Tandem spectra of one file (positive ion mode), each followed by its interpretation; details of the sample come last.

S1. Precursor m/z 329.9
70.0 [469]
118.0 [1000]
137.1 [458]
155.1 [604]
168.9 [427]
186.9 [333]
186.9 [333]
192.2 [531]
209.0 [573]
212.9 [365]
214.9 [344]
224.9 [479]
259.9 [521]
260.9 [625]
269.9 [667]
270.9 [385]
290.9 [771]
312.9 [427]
Reads as inorganic or metal-containing ion. Estimated probability 0.65. Retention 1.3 min.

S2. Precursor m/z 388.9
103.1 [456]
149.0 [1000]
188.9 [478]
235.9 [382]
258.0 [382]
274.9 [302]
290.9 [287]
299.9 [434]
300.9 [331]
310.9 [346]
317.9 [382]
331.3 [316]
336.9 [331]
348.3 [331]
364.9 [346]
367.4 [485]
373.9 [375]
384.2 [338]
Reads as inorganic or metal-containing ion. Estimated probability 0.65. Retention 1.3 min.

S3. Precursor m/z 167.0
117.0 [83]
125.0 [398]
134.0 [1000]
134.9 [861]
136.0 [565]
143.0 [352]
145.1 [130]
Reads as inorganic or metal-containing ion. Estimated probability 0.65. Retention 1.4 min.

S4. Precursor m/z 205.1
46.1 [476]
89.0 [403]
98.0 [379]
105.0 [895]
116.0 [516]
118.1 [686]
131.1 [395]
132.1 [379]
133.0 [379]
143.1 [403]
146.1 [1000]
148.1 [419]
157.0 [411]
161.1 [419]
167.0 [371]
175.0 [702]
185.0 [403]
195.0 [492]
Tentative composition C11H13N2O2+. Retention 1.4 min.

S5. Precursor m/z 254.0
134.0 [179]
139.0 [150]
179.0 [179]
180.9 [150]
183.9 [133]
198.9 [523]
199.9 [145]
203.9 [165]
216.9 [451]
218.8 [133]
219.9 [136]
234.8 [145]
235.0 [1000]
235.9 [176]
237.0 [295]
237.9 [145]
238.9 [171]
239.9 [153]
Reads as inorganic or metal-containing ion. Estimated probability 0.65. Retention 1.8 min.

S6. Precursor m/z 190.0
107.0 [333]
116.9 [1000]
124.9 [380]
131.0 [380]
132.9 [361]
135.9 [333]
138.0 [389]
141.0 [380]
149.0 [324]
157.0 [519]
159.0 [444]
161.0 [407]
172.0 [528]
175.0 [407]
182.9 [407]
Reads as inorganic or metal-containing ion. Estimated probability 0.65. Retention 2.4 min.

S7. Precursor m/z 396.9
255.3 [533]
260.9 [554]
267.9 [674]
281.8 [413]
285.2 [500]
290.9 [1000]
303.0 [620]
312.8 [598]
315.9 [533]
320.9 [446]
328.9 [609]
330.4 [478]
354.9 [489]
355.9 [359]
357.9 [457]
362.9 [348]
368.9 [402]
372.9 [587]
Reads as inorganic or metal-containing ion. Estimated probability 0.65. Retention 2.4 min.

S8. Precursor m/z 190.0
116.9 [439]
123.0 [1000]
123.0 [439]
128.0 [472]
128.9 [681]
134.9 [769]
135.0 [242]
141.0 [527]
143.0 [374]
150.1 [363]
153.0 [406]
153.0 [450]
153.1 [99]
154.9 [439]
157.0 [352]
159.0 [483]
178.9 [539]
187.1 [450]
Reads as inorganic or metal-containing ion. Estimated probability 0.65. Retention 2.5 min.

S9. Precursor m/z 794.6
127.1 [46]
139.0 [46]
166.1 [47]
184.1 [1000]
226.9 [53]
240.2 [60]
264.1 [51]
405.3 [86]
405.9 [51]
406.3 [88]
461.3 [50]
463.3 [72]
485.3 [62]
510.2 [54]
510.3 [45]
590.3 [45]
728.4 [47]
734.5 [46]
Tentative composition C46H85NO7P+. Estimated probability 0.58. Retention 8.6 min.

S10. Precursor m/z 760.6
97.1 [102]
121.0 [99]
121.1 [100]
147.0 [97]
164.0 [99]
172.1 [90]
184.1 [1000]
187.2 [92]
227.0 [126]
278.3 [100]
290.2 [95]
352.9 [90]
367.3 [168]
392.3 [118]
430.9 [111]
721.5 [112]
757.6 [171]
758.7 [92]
C42H83NO8P+; most likely C42H82NO8P as [M+H]+. No structure assigned. Likely class: Glycerophospholipids. Estimated probability 0.75. Retention 9.9 min.

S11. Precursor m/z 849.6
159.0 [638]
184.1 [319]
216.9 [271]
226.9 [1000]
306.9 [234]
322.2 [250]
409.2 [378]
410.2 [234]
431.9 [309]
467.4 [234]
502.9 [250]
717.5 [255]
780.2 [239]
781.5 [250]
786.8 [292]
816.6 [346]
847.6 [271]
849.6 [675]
A weak lead: PC 40:7, C48H82NO8P, [M+NH4]+. Retention 10.1 min.

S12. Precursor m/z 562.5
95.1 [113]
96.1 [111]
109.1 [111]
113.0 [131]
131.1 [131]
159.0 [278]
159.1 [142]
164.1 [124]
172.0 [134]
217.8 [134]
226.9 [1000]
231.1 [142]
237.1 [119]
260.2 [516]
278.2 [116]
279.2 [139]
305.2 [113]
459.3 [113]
Tentative composition C34H69NNaO3+. Another ion of the same compound would help confirm this. Retention 10.8 min.

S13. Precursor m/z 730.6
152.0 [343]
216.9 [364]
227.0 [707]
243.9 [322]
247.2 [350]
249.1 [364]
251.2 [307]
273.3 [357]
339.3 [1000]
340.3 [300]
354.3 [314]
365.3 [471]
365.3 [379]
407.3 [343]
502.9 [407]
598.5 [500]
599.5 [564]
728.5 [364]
Tentative composition C41H81NO7P+. Retention 11.0 min.

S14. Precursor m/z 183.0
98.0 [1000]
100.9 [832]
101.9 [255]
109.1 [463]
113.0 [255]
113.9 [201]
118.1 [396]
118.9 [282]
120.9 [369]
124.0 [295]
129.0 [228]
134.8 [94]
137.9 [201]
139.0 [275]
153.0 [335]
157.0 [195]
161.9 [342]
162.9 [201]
Reads as inorganic or metal-containing ion. Estimated probability 0.65. Retention 13.4 min.

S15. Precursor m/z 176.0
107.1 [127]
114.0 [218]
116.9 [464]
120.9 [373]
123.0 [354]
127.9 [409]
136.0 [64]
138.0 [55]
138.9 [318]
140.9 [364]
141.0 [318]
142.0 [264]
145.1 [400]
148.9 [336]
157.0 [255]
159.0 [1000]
Reads as inorganic or metal-containing ion. Estimated probability 0.65. Retention 13.4 min.

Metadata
Study organism: Bryozoan and Tunicates
MS platform: maXis
Study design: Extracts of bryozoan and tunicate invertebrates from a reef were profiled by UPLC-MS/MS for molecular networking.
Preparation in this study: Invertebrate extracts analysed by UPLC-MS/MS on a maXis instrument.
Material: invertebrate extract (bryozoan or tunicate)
Method: UPLC-MS/MS, maXis
Title: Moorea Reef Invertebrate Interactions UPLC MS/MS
Keywords: SILAC, Yeast
